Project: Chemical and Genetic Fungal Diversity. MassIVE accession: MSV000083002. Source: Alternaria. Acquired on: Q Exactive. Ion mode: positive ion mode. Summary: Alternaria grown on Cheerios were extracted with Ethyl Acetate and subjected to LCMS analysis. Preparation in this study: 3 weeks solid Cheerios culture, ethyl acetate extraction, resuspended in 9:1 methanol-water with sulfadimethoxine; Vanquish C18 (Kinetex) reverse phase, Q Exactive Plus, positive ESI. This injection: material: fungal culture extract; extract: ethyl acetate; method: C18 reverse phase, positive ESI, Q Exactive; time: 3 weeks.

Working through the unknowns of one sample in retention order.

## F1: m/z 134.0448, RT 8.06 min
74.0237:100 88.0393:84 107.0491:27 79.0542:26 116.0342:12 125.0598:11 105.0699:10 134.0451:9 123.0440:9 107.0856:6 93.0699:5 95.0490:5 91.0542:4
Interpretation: [M+H]+ of C4H7NO4; best candidate, uncertain: Aspartic acid, NC(CC(=O)O)C(=O)O. Likely class: Carboxylic acids and derivatives.
Candidates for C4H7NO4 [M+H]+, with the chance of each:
Aspartic acid, NC(CC(=O)O)C(=O)O (56%)
2-acetyloxy-2-aminoacetic acid, CC(=O)OC(N)C(=O)O (3%)
none of these (41%)
Peaks:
m/z 74.0237 C2H4NO2+
m/z 88.0393 C3H6NO2+
m/z 116.0342 C4H6NO3+
m/z 134.0451 C4H8NO4+ precursor

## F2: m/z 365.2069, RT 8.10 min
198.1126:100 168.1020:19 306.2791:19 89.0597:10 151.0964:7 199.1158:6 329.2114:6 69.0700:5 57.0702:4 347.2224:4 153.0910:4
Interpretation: Low-mass fragments fit 168.1020 C9H14NO2+, 151.0964 C6H15O4+, 89.0597 C4H9O2+. Ranked ion formulas (unconfirmed): C19H29N2O5+ (score 0.25, explains 76%).

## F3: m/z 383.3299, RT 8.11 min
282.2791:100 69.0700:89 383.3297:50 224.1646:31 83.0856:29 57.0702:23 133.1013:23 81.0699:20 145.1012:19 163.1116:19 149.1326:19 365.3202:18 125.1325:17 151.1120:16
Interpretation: Composition C27H43O+; not identified further.
Peaks:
m/z 57.0702 C4H9+
m/z 69.0700 C5H9+
m/z 81.0699 C6H9+
m/z 83.0856 C6H11+
m/z 125.1325 C9H17+
m/z 133.1013 C10H13+
m/z 145.1012 C11H13+
m/z 149.1326 C11H17+
m/z 151.1120 C10H15O+
m/z 163.1116 C11H15O+
m/z 365.3202 C27H41+
m/z 383.3297 C27H43O+ precursor

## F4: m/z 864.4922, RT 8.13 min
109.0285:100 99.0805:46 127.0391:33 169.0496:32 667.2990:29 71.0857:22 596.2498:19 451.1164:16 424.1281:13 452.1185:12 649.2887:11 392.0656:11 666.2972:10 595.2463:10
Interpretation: Low-mass fragments fit 169.0496 C8H9O4+, 127.0391 C6H7O3+, 109.0285 C6H5O2+, 99.0805 C6H11O+, 71.0857 C5H11+.

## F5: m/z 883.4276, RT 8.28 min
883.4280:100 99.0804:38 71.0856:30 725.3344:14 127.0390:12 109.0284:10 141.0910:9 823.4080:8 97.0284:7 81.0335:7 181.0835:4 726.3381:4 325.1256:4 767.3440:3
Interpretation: Best ion formula, uncertain: C42H68NaO18+. A better scan would help confirm this.
Peaks:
m/z 71.0856 C5H11+
m/z 81.0335 C5H5O+
m/z 97.0284 C5H5O2+
m/z 99.0804 C6H11O+
m/z 109.0284 C6H5O2+
m/z 127.0390 C6H7O3+
m/z 141.0910 C8H13O2+
m/z 181.0835 C8H14NaO3+
m/z 325.1256 C14H22NaO7+
m/z 725.3344 C34H54NaO15+
m/z 767.3440 C36H56NaO16+
m/z 823.4080 C40H64NaO16+
m/z 883.4280 C42H68NaO18+ precursor

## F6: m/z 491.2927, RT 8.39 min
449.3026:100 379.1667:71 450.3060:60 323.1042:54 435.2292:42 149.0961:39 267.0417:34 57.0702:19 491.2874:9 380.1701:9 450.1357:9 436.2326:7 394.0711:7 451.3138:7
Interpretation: C28H44O5P+; most likely C28H43O5P as [M+H]+. No structure assigned.
Peaks:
m/z 57.0702 C4H9+
m/z 149.0961 C10H13O+
m/z 267.0417 C12H12O5P+
m/z 323.1042 C16H20O5P+
m/z 379.1667 C20H28O5P+
m/z 435.2292 C24H36O5P+
m/z 491.2874 C28H44O5P+ precursor

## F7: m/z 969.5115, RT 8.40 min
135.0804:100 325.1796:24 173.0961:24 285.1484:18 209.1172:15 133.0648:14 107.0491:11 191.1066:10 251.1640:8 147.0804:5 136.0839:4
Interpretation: Best ion formula, uncertain: C60H73O11+. This ion alone may not settle the call.
Peaks:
m/z 107.0491 C7H7O+
m/z 133.0648 C9H9O+
m/z 135.0804 C9H11O+
m/z 147.0804 C10H11O+
m/z 173.0961 C12H13O+
m/z 191.1066 C12H15O2+
m/z 209.1172 C12H17O3+
m/z 251.1640 C15H23O3+
m/z 285.1484 C18H21O3+
m/z 325.1796 C21H25O3+

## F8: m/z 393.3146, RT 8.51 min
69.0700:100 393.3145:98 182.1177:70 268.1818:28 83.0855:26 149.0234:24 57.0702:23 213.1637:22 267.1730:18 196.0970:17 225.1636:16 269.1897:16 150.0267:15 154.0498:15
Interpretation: Composition C28H41O+; not identified further. A better scan would help confirm this.
Peaks:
m/z 57.0702 C4H9+
m/z 69.0700 C5H9+
m/z 83.0855 C6H11+
m/z 213.1637 C16H21+
m/z 225.1636 C17H21+
m/z 268.1818 C19H24O+•
m/z 269.1897 C19H25O+
m/z 393.3145 C28H41O+ precursor

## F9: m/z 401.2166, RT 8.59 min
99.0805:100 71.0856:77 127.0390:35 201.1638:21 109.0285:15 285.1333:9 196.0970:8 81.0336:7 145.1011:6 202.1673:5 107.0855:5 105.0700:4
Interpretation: C20H33O8+; most likely C20H32O8 as [M+H]+. No structure assigned.
Peaks:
m/z 71.0856 C5H11+
m/z 81.0336 C5H5O+
m/z 99.0805 C6H11O+
m/z 105.0700 C8H9+
m/z 107.0855 C8H11+
m/z 109.0285 C6H5O2+
m/z 127.0390 C6H7O3+
m/z 145.1011 C11H13+
m/z 201.1638 C15H21+
m/z 285.1333 C14H21O6+

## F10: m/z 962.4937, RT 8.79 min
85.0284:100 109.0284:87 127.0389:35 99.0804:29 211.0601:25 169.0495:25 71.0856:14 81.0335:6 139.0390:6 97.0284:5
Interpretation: Best ion formula, uncertain: C46H76NO20+.
Peaks:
m/z 71.0856 C5H11+
m/z 81.0335 C5H5O+
m/z 85.0284 C4H5O2+
m/z 97.0284 C5H5O2+
m/z 99.0804 C6H11O+
m/z 109.0284 C6H5O2+
m/z 127.0389 C6H7O3+
m/z 139.0390 C7H7O3+
m/z 169.0495 C8H9O4+
m/z 211.0601 C10H11O5+

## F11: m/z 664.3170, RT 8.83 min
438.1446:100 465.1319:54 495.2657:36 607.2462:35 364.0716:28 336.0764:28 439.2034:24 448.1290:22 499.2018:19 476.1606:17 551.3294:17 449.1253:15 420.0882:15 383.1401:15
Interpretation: No confident match or formula.

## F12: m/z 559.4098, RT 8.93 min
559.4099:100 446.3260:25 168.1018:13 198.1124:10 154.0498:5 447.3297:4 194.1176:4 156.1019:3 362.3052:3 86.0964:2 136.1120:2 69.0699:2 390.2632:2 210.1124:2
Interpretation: Ranked ion formulas (unconfirmed): C33H55N2O5+ (score 0.70, explains 94%). If right, neutral C33H54N2O5, [M+H]+. If C33H55N2O5+: main product ions: 446.3260 C27H44NO4+, 390.2632 C23H36NO4+, 362.3052 C23H40NO2+, 210.1124 C11H16NO3+, 198.1124 C10H16NO3+, 194.1176 C11H16NO2+, 168.1018 C9H14NO2+, 156.1019 C8H14NO2+, 154.0498 C7H8NO3+, 136.1120 C9H14N+, 86.0964 C5H12N+, 69.0699 C5H9+.

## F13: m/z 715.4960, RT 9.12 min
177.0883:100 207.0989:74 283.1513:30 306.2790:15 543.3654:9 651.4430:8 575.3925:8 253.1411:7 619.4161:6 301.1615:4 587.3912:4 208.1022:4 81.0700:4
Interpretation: No annotation.

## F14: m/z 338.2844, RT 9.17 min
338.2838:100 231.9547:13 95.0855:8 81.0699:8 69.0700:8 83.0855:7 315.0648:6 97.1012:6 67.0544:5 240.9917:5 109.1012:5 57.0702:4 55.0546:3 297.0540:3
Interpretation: Low-mass fragments fit 109.1012 C8H13+, 97.1012 C7H13+, 95.0855 C7H11+, 83.0855 C6H11+, 81.0699 C6H9+, 69.0700 C5H9+, 67.0544 C5H7+, 57.0702 C4H9+, 55.0546 C4H7+.

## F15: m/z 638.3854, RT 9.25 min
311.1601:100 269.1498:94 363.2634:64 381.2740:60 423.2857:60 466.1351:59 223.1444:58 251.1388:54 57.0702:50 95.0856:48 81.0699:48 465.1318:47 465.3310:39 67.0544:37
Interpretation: Low-mass fragments fit 95.0856 C7H11+, 81.0699 C6H9+, 67.0544 C5H7+, 57.0702 C4H9+.
